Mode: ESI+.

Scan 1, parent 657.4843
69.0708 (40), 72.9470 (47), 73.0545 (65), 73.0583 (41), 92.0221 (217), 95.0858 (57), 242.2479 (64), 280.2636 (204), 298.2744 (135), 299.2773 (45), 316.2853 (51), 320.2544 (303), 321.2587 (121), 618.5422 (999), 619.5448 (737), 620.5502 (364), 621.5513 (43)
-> Best ion formula, uncertain: C39H70KO5+. Another ion of the same compound would help confirm this. RT 933 s.

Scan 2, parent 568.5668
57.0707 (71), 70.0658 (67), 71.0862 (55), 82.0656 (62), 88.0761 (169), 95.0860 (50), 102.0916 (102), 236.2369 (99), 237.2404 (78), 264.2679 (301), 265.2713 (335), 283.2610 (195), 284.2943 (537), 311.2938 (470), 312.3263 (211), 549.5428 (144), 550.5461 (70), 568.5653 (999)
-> Best ion formula, uncertain: C36H74NO3+. A better scan would help confirm this. RT 933 s.

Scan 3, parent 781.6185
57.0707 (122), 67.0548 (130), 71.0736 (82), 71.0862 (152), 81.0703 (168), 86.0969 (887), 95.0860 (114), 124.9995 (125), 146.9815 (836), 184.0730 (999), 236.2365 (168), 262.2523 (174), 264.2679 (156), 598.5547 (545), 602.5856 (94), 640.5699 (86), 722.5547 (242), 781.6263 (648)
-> Fragments with one fitting formula: 95.0860 C7H11+, 86.0969 C5H12N+, 81.0703 C6H9+, 71.0862 C5H11+, 67.0548 C5H7+. RT 933 s.

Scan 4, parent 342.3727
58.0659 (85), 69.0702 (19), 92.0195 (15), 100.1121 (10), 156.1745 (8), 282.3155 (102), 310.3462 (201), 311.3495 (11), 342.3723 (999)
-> Composition C22H48NO+; not identified further. RT 934 s.

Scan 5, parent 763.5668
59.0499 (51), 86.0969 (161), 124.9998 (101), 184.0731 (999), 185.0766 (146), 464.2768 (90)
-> Best ion formula, uncertain: C41H81NO9P+. The selected precursor is its M+1 isotope peak. RT 935 s.

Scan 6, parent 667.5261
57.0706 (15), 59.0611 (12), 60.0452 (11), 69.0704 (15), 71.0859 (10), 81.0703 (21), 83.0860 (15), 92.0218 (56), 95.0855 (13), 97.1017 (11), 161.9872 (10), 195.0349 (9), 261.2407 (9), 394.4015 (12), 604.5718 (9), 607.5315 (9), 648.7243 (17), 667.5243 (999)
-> Fragments with one fitting formula: 97.1017 C7H13+, 95.0855 C7H11+, 83.0860 C6H11+, 81.0703 C6H9+, 71.0859 C5H11+, 69.0704 C5H9+, 59.0611 C2H7N2+. RT 937 s.

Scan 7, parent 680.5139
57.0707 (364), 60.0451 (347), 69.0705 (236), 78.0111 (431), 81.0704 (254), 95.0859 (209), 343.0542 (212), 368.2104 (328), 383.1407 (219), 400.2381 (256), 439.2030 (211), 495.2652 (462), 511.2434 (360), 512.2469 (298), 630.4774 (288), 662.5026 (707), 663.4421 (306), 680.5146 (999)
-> Fragments with one fitting formula: 95.0859 C7H11+, 81.0704 C6H9+, 69.0705 C5H9+, 60.0451 C2H6NO+. RT 937 s.

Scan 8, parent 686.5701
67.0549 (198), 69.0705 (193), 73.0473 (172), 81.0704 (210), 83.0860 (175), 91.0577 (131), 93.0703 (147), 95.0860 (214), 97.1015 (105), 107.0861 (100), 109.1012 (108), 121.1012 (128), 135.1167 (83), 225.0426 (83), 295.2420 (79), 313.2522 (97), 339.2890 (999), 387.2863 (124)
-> Composition C43H76NO5+; not identified further. Class: Glycerolipids. RT 937 s.
Annotated peaks: 67.0549: C5H7+; 69.0705: C5H9+; 81.0704: C6H9+; 83.0860: C6H11+; 93.0703: C7H9+; 95.0860: C7H11+; 97.1015: C7H13+; 107.0861: C8H11+; 109.1012: C8H13+; 121.1012: C9H13+; 135.1167: C10H15+; 295.2420: C22H31+

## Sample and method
Organism or sample type: Homo sapiens
MS platform: Q-Exactive MS
Study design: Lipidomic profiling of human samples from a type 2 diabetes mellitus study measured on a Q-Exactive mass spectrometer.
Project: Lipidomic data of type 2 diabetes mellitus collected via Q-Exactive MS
Keywords: metabolomics
